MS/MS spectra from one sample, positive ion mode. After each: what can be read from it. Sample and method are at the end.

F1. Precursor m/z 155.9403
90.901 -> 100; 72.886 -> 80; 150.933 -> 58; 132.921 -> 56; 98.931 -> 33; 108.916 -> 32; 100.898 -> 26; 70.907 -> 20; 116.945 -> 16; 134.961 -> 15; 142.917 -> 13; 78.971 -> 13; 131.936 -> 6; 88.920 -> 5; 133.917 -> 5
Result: Likely inorganic or metal-containing ion. Retention 1 s.

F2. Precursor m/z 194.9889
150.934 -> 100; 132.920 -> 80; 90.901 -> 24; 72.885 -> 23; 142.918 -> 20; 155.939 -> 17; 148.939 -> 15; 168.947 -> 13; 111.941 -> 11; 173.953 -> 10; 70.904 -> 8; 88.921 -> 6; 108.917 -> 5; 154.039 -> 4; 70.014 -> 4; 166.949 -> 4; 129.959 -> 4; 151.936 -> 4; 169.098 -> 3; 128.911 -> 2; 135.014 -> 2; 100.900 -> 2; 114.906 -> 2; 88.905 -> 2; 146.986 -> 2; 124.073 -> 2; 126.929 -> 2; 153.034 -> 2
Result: Likely inorganic or metal-containing ion. Retention 2 s.

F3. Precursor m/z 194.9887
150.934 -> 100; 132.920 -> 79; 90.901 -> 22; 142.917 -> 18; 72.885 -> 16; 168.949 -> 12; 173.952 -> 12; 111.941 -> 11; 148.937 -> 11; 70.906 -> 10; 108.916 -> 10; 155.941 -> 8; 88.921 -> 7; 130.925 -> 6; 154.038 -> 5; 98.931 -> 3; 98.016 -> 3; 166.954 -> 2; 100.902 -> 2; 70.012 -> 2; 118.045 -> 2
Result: Likely inorganic or metal-containing ion. Retention 3 s.

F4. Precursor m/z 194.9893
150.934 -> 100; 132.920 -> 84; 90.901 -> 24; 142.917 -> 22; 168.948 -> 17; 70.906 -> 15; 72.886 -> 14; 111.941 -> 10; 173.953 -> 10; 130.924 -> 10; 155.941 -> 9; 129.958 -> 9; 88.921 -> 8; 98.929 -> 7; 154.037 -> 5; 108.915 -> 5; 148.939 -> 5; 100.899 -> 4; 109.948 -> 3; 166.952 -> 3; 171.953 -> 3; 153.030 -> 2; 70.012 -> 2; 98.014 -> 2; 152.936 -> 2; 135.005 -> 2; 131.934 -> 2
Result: Likely inorganic or metal-containing ion. Retention 5 s.

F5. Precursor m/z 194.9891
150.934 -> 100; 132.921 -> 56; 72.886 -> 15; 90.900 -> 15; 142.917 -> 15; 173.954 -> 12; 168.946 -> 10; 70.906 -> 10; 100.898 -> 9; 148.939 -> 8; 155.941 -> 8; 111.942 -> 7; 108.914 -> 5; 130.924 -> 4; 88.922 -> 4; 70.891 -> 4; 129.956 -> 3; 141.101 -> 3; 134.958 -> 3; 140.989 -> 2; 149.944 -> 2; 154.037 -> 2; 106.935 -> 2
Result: Likely inorganic or metal-containing ion. Retention 7 s.

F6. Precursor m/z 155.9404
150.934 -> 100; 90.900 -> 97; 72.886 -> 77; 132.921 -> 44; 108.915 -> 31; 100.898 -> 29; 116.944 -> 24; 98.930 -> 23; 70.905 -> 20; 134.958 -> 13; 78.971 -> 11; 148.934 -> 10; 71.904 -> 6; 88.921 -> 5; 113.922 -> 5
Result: Likely inorganic or metal-containing ion. Retention 9 s.

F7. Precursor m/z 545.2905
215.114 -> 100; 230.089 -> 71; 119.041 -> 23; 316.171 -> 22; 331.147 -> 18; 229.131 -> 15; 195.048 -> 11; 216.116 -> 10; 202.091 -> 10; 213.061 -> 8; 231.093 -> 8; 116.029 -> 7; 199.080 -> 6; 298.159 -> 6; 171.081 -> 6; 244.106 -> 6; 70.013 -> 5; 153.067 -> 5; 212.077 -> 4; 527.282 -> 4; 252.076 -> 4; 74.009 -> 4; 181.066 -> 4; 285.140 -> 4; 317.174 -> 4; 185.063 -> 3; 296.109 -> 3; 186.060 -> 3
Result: Formula candidates: C26H45N2O8S+ (94% of fragment height). Retention 72 s.

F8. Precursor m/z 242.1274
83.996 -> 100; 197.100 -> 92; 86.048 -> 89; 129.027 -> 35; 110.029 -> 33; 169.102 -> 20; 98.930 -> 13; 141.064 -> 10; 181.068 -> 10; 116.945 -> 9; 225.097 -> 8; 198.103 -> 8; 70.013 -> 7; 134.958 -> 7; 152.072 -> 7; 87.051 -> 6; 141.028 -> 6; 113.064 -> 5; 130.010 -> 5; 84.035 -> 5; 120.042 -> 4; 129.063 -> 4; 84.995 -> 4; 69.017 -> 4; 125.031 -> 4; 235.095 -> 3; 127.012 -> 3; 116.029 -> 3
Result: Fragments with one fitting formula: 169.102 C13H13+. Retention 75 s.

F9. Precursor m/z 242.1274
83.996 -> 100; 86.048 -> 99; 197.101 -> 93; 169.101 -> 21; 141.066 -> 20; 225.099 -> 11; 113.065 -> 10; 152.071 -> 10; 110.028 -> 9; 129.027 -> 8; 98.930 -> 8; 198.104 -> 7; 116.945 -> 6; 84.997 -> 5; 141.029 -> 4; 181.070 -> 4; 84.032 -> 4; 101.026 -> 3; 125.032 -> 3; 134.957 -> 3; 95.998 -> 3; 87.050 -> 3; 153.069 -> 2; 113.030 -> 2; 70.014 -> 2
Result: Neutral losses: NH3 to 225.099. Fragments with one fitting formula: 169.101 C13H13+. Retention 79 s.

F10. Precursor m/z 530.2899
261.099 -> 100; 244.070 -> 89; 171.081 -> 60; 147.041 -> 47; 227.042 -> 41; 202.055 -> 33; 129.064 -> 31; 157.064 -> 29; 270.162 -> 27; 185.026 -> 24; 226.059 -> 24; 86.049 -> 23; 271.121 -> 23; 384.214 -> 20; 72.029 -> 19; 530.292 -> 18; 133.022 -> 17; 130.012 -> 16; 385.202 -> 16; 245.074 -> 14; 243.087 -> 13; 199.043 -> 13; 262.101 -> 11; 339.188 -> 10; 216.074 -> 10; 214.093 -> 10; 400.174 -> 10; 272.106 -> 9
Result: No confident match or formula. Retention 83 s.

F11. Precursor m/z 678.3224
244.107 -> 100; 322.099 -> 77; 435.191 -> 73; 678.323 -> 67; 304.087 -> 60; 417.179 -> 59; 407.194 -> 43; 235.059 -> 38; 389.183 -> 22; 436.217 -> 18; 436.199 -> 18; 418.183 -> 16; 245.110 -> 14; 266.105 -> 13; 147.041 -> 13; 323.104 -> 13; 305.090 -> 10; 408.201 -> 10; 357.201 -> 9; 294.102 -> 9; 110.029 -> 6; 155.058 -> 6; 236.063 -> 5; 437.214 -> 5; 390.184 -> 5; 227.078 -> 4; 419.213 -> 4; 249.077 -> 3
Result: Formula candidates: C37H48N3O7S+ (98% of fragment height). Retention 98 s.

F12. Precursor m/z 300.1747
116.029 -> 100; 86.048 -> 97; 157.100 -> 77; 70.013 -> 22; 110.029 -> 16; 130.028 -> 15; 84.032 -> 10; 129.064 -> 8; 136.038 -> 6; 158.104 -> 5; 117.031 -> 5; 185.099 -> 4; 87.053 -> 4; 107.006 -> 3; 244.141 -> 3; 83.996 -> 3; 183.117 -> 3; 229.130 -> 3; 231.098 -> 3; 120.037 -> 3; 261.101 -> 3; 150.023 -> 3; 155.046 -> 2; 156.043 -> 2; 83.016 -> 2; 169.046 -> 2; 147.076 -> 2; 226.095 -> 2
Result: Formula candidates: C14H26N3O2S+ (63% of fragment height). Retention 106 s.

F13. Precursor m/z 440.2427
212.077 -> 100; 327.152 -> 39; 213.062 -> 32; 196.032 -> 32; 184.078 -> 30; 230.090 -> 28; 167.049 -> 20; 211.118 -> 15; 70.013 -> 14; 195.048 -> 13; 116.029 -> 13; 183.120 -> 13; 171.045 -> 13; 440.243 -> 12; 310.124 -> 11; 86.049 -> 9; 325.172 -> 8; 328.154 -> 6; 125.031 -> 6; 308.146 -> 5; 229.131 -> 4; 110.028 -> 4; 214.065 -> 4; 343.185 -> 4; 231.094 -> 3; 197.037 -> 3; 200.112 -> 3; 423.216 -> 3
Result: Formula candidates: C18H38N3O7S+ (95% of fragment height). Retention 124 s.

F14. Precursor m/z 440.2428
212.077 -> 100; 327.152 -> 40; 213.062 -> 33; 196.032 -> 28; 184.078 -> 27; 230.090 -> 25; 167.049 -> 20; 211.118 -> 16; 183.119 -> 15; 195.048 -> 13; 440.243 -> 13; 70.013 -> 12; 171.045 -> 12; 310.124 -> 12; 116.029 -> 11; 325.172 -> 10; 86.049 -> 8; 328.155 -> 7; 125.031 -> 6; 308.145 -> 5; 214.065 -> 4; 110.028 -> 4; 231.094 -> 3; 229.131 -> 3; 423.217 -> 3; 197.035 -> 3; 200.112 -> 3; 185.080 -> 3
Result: Formula candidates: C18H38N3O7S+ (96% of fragment height). Retention 125 s.

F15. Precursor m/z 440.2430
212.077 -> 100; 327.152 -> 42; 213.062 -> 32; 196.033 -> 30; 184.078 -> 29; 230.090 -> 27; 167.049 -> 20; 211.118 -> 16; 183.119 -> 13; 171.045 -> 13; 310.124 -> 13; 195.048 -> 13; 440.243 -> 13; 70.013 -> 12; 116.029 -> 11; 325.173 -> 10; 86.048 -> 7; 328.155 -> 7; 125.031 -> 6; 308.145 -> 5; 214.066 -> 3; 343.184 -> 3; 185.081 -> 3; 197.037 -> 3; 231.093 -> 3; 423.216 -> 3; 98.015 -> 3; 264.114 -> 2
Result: Formula candidates: C18H38N3O7S+ (96% of fragment height). Retention 129 s.

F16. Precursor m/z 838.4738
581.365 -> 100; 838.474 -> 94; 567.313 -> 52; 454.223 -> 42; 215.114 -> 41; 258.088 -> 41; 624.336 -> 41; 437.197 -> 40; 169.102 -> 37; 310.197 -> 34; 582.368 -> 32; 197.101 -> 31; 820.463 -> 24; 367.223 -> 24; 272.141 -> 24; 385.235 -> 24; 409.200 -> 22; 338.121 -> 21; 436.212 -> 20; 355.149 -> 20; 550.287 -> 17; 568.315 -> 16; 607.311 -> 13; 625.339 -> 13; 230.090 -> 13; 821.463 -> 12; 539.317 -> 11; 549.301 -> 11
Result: Neutral losses: H2O to 820.463. Fragments with one fitting formula: 169.102 C13H13+. Retention 175 s.

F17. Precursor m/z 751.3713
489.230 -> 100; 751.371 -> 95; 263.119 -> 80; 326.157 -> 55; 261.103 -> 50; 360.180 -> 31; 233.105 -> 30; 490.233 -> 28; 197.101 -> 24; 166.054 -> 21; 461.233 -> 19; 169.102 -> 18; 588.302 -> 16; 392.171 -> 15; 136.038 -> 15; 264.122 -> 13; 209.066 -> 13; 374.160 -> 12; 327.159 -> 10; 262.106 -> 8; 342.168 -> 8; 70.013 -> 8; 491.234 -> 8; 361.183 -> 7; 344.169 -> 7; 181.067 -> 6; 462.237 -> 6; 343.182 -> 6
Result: Best ion formula, uncertain: C38H51N6O10+. The call may need more than this one scan. Retention 184 s.
Chance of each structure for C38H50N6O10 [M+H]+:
CC(C)C(NC(=O)C1CCCN1C(=O)C(N)Cc1ccc(O)cc1)C(=O)NC(CCC(=O)O)C(=O)N1CCCC1C(=O)NC(Cc1ccccc1)C(=O)O (0.42)
something else (0.58)
Annotated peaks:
m/z 751.371 C38H51N6O10+ precursor
m/z 263.119 C17H15N2O+
m/z 169.102 C13H13+

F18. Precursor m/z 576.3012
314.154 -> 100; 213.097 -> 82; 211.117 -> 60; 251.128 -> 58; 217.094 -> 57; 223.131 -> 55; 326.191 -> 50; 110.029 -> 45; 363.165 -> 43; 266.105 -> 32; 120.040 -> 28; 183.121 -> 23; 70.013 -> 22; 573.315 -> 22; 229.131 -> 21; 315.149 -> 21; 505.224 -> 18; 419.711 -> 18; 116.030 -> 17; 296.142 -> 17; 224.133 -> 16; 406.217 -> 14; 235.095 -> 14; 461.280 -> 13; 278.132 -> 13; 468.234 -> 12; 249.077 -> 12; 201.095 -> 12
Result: Formula candidates: C31H46NO7S+ (83% of fragment height). Retention 257 s.

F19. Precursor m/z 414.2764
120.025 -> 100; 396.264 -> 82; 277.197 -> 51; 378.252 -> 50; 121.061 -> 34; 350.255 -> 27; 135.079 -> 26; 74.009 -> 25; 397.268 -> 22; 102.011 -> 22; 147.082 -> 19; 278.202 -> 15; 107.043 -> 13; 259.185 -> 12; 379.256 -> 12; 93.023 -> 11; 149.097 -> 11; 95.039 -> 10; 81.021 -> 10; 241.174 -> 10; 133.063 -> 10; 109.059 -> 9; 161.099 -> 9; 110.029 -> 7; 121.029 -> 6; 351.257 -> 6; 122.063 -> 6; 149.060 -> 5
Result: Neutral losses: H2O to 396.264, 2 H2O to 378.252. Retention 262 s.

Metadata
Sample origin: Xenorhabdus hominickii
MS platform: impact HD
Preparation in this study: Culture extracts by C18 SPE, resuspended in 80% methanol with amitriptyline standard; UltiMate 3000 UPLC, Kinetex C18 column (50x2.1 mm), Maxis Q-TOF, ESI positive, 5-100% acetonitrile gradient.
Run details: setting: growth temperature 28 C; medium: DSMZ medium 535; strain: DSM 17903; extract: methanol
Dataset: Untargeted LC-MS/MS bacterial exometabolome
